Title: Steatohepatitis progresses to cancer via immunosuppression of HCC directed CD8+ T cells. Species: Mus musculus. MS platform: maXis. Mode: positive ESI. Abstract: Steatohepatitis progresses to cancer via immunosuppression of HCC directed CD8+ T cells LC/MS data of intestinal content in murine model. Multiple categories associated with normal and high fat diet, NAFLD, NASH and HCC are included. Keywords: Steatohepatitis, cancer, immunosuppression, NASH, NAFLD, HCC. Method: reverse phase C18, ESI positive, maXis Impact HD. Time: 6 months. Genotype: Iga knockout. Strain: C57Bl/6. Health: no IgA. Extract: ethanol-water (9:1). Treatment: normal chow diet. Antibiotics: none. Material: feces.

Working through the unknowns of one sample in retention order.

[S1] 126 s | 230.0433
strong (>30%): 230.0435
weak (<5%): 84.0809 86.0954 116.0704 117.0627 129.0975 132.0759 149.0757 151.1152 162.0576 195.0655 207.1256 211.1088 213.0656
Ion formula probably C10H9NNaO4+. This ion alone may not settle the call.

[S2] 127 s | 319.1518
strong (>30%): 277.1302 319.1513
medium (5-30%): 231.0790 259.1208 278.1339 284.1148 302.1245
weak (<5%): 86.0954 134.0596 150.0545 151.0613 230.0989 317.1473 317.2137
Mass differences fit NH3 to 302.1245.

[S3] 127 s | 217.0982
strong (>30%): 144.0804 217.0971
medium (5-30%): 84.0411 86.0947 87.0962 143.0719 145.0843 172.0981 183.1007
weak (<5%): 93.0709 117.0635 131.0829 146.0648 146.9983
C12H13N2O2+; most likely C12H12N2O2 as [M+H]+. No structure assigned.
Annotated peaks: 144.0804 C10H10N+ (C2H3NO2 lost) | 217.0971 precursor

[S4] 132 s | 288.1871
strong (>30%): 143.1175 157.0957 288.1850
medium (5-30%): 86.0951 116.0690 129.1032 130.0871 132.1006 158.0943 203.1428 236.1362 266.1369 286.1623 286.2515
No confident match or formula.

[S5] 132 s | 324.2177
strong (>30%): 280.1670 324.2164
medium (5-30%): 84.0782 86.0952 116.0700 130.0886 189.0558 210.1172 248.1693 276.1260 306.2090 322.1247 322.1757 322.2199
Composition C18H30NO4+; not identified further.

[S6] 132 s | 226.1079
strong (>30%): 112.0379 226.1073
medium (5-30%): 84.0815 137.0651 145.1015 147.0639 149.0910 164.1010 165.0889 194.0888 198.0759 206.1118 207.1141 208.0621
Ion formula probably C11H16NO4+. This ion alone may not settle the call.

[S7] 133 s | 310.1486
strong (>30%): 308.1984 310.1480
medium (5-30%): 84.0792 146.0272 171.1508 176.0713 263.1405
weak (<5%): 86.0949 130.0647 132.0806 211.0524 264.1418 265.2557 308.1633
Fragments with one fitting formula: 132.0806 C9H10N+, 130.0647 C9H8N+.

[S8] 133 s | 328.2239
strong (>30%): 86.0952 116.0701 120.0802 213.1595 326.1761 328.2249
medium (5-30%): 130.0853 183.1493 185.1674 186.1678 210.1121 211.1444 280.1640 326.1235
Ion formula probably C16H30N3O4+.
Ranked candidates for C16H29N3O4 [M+H]+: 14% Leu-Val-Pro, CC(C)CC(N)C(=O)NC(C(=O)N1CCCC1C(=O)O)C(C)C | 14% Ile-Val-Pro, CCC(C)C(N)C(=O)NC(C(=O)N1CCCC1C(=O)O)C(C)C | 7% Val-Ile-Pro, CCC(C)C(NC(=O)C(N)C(C)C)C(=O)N1CCCC1C(=O)O | 6% Val-Leu-Pro, CC(C)CC(NC(=O)C(N)C(C)C)C(=O)N1CCCC1C(=O)O | 59% none of these
Annotated peaks: 116.0701 C5H10NO2+ | 120.0802 C8H10N+ | 130.0853 C6H12NO2+ | 183.1493 C10H19N2O+ | 210.1121 C11H16NO3+ | 211.1444 C11H19N2O2+ | 213.1595 C11H21N2O2+ | 280.1640 C14H22N3O3+ (C2H8O lost) | 328.2249 precursor
